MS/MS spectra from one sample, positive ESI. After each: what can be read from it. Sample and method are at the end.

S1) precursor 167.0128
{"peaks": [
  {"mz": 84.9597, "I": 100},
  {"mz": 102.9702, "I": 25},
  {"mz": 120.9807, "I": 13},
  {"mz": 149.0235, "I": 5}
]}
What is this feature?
Likely inorganic or metal-containing ion. RT = 5.1 min

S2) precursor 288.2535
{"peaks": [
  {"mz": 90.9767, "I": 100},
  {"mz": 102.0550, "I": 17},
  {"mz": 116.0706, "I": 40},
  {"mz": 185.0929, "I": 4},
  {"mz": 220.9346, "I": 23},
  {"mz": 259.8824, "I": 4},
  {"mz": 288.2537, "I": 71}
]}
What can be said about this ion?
Tentative composition C16H34NO3+. This scan alone may not settle the call. RT = 5.2 min

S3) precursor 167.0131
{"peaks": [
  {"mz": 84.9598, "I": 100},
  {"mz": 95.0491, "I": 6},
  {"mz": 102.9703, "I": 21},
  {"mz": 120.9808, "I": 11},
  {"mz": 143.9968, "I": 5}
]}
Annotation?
Likely inorganic or metal-containing ion. RT = 5.9 min

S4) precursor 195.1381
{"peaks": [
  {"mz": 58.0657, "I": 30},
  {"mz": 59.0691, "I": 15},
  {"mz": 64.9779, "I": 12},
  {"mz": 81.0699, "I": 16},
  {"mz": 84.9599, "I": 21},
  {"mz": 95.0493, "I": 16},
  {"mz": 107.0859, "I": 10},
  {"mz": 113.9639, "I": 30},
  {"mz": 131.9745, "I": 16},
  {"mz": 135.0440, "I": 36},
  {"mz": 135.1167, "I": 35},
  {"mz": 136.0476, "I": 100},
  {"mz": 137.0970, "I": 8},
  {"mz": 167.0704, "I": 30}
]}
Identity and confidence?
Tentative composition C12H19O2+. Much of the strong signal is not assigned to this ion. RT = 5.8 min

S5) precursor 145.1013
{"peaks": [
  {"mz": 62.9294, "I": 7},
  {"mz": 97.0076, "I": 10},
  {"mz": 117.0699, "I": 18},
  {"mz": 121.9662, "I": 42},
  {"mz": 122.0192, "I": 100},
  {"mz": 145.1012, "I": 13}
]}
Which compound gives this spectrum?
Ion formula C11H13+; adduct and structure open. This scan alone may not settle the call. Much of the strong signal is not assigned to this ion. RT = 5.0 min

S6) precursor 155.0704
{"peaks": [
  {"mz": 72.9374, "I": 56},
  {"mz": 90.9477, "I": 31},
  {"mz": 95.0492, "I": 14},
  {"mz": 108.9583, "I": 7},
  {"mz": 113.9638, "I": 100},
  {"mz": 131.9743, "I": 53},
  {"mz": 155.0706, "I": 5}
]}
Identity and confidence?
Ion formula C8H11O3+; adduct and structure open. Much of the strong signal is not assigned to this ion. RT = 5.8 min

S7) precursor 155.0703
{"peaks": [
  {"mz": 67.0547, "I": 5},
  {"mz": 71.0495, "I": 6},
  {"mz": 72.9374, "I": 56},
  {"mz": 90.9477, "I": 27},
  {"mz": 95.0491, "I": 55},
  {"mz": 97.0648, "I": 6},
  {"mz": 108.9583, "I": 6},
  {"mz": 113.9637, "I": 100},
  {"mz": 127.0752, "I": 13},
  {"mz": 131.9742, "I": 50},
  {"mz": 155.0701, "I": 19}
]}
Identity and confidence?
Ion formula C8H11O3+; adduct and structure open. Much of the strong signal is not assigned to this ion. RT = 5.1 min

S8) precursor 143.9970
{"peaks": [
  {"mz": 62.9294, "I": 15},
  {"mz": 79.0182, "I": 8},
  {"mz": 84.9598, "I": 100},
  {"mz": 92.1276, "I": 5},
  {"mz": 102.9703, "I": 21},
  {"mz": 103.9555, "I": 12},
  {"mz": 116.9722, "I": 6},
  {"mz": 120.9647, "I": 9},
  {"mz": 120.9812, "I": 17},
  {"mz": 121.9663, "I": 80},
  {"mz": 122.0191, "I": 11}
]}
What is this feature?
Likely inorganic or metal-containing ion. RT = 6.1 min

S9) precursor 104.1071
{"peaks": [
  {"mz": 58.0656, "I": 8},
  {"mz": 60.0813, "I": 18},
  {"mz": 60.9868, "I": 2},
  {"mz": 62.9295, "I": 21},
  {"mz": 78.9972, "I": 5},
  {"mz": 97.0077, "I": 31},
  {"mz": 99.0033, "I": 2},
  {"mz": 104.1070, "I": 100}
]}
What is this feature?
Ion formula C5H14NO+; adduct and structure open. RT = 6.0 min

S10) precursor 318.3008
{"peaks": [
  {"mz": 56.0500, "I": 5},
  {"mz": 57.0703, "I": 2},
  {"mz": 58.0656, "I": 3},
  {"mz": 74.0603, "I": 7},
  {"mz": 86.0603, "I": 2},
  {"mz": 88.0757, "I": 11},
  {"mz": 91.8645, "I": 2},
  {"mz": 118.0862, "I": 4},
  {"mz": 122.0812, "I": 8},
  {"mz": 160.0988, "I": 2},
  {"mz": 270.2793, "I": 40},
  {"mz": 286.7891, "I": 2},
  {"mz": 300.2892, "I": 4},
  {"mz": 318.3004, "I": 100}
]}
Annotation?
Tentatively N,N-bis(2-hydroxyethyl)tetradecan-1-amine oxide, CCCCCCCCCCCCCC[N+]([O-])(CCO)CCO or a related isomer (C18H39NO3, [M+H]+). Class: Organonitrogen compounds. RT = 5.8 min.
Ranked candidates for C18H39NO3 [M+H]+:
- N,N-bis(2-hydroxyethyl)tetradecan-1-amine oxide, CCCCCCCCCCCCCC[N+]([O-])(CCO)CCO 68%
- something else 32%
Peak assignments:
- 56.0500 C3H6N+
- 57.0703 C4H9+
- 58.0656 C3H8N+
- 74.0603 C3H8NO+
- 86.0603 C4H8NO+
- 88.0757 C4H10NO+
- 118.0862 C5H12NO2+
- 122.0812 C4H12NO3+
- 270.2793 C17H36NO+
- 300.2892 C18H38NO2+
- 318.3004 C18H40NO3+ precursor

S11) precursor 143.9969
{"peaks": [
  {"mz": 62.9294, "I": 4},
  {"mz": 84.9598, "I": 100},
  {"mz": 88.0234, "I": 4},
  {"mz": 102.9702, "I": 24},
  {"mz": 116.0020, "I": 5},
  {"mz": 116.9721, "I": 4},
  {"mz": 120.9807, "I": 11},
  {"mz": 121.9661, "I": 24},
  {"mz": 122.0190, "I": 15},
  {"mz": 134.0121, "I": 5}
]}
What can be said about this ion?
Likely inorganic or metal-containing ion. RT = 5.0 min

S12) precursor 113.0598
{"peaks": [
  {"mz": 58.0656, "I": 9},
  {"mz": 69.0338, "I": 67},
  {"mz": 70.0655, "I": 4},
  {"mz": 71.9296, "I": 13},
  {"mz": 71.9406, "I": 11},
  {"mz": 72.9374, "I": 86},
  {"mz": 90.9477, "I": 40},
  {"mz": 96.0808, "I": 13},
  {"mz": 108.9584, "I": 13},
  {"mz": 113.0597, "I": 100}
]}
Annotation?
Ion formula C6H9O2+; adduct and structure open. This scan alone may not settle the call. Much of the strong signal is not assigned to this ion. RT = 4.9 min

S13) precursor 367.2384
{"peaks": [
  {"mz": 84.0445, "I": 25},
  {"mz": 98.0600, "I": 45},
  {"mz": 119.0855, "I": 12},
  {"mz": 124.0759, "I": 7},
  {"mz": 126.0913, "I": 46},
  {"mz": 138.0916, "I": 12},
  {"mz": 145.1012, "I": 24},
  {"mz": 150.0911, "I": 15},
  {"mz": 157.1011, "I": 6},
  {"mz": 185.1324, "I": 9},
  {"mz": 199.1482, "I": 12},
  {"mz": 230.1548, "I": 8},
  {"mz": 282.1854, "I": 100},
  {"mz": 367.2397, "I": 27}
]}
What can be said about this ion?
Tentative composition C23H31N2O2+. RT = 5.2 min.
Peak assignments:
- 84.0445 C4H6NO+
- 98.0600 C5H8NO+
- 119.0855 C9H11+
- 124.0759 C7H10NO+
- 126.0913 C7H12NO+
- 138.0916 C8H12NO+
- 145.1012 C11H13+
- 150.0911 C9H12NO+
- 157.1011 C12H13+
- 185.1324 C14H17+
- 199.1482 C15H19+
- 230.1548 C15H20NO+
- 282.1854 C19H24NO+
- 367.2397 C23H31N2O2+ precursor

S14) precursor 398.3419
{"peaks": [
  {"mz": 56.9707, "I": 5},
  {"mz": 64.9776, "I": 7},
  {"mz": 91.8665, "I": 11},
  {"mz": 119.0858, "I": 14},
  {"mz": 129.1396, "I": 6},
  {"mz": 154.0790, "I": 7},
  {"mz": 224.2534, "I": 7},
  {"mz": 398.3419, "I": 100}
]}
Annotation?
Ion formula C27H44NO+; adduct and structure open. RT = 5.7 min

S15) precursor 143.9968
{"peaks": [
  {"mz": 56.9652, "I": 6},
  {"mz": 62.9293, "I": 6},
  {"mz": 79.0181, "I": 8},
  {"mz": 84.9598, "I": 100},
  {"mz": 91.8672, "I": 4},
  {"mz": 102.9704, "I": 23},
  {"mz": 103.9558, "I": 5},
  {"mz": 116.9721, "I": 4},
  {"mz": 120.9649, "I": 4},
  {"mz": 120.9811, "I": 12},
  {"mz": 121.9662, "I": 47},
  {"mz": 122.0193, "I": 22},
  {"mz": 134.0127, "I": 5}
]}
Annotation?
Likely inorganic or metal-containing ion. RT = 5.4 min

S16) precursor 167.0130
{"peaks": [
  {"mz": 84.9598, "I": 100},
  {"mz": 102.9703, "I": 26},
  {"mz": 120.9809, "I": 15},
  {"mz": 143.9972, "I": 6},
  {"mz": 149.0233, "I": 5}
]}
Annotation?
Likely inorganic or metal-containing ion. RT = 5.5 min

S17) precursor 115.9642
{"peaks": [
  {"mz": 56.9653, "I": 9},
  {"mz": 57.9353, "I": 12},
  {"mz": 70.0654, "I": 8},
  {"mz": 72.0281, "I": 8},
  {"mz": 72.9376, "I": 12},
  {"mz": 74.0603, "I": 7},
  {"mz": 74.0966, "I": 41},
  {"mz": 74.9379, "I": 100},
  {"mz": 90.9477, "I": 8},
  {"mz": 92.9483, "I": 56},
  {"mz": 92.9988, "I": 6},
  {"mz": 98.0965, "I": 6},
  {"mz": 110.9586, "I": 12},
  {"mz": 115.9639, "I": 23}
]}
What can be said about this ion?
Likely inorganic or metal-containing ion. RT = 5.6 min

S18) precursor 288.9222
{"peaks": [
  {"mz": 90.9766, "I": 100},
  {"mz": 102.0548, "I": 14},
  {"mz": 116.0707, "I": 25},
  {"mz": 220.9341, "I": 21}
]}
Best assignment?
Likely inorganic or metal-containing ion. This scan alone may not settle the call. RT = 5.2 min

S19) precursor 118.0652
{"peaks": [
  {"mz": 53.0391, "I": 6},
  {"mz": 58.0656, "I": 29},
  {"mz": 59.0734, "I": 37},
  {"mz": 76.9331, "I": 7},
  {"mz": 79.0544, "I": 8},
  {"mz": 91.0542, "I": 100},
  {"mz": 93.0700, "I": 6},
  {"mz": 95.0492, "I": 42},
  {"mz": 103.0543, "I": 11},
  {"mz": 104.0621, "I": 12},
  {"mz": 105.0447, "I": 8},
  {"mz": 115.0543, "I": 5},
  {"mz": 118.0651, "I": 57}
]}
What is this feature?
Ion formula C8H8N+; adduct and structure open. RT = 5.6 min

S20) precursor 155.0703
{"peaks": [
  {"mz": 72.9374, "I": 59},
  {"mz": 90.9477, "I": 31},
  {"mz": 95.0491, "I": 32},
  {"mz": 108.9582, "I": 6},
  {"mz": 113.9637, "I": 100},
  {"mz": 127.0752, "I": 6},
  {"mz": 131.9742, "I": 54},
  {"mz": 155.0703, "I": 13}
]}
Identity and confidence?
Ion formula C8H11O3+; adduct and structure open. Much of the strong signal is not assigned to this ion. RT = 5.4 min

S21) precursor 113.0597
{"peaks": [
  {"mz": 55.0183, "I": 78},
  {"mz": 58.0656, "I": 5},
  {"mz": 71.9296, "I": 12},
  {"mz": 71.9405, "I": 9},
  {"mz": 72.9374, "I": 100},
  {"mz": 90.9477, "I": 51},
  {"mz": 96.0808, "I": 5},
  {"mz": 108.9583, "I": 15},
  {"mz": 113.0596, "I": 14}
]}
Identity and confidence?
Ion formula C6H9O2+; adduct and structure open. This scan alone may not settle the call. Much of the strong signal is not assigned to this ion. RT = 5.2 min

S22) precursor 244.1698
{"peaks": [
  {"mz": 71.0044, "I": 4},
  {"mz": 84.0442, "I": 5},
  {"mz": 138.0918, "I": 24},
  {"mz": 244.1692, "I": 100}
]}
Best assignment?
Likely formula C16H21NO ([M+H]+, ion C16H22NO+). RT = 5.2 min.
Peak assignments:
- 84.0442 C4H6NO+
- 138.0918 C8H12NO+
- 244.1692 C16H22NO+ precursor

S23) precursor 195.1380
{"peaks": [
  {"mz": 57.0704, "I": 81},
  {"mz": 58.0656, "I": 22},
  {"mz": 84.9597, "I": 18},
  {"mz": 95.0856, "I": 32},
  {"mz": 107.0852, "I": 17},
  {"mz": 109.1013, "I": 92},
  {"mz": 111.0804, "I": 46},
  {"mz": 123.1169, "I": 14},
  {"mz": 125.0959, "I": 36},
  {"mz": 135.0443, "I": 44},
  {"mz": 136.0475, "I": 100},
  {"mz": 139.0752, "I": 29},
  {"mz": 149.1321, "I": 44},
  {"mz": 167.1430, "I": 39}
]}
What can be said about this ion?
Ion formula C12H19O2+; adduct and structure open. RT = 4.8 min.
Peak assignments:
- 57.0704 C4H9+
- 95.0856 C7H11+
- 107.0852 C8H11+
- 109.1013 C8H13+
- 111.0804 C7H11O+
- 123.1169 C9H15+
- 125.0959 C8H13O+
- 139.0752 C8H11O2+
- 149.1321 C11H17+
- 167.1430 C11H19O+

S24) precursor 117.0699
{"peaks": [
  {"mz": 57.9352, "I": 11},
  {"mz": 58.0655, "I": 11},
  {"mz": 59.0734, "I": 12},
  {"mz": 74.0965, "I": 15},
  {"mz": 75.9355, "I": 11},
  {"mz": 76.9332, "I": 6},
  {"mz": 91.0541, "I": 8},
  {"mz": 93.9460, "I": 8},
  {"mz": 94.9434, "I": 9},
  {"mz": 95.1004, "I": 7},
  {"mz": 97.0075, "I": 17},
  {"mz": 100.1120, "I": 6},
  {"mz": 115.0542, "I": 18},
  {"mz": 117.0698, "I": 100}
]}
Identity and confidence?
Ion formula C9H9+; adduct and structure open. RT = 5.2 min

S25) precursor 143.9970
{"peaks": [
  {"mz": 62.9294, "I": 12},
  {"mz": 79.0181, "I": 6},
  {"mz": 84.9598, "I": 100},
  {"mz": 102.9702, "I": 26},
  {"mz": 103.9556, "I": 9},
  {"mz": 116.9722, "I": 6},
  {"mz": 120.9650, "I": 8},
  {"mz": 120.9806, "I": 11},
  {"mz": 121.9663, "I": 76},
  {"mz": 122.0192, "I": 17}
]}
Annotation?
Likely inorganic or metal-containing ion. RT = 5.7 min

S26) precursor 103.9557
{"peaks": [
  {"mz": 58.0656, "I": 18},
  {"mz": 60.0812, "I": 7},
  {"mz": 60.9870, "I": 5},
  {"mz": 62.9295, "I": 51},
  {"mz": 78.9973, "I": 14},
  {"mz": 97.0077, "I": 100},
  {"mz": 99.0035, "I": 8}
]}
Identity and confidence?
Unassigned. RT = 5.7 min

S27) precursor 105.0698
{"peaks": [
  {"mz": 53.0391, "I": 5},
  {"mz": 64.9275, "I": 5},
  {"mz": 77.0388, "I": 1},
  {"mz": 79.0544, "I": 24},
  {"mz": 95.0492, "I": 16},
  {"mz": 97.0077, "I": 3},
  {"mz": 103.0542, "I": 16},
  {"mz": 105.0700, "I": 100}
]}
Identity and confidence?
Ion formula C8H9+; adduct and structure open. RT = 5.6 min

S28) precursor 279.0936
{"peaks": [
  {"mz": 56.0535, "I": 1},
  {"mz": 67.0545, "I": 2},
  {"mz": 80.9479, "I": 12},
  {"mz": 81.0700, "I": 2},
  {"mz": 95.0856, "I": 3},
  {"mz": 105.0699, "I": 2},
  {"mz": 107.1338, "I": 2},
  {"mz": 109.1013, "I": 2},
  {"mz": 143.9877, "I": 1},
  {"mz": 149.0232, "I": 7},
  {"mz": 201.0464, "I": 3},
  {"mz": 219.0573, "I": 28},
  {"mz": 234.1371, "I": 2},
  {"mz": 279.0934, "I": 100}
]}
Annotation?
Ion formula C18H16OP+; adduct and structure open. RT = 4.8 min

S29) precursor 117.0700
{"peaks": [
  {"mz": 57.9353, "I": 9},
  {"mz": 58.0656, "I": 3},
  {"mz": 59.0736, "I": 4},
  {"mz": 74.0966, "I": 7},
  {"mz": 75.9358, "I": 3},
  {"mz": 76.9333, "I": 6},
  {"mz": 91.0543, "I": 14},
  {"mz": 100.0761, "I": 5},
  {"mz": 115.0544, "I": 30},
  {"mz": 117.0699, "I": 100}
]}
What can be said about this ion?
Ion formula C9H9+; adduct and structure open. RT = 5.6 min

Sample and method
Source given for the study: environmental samples
Instrument: Q Exactive
Study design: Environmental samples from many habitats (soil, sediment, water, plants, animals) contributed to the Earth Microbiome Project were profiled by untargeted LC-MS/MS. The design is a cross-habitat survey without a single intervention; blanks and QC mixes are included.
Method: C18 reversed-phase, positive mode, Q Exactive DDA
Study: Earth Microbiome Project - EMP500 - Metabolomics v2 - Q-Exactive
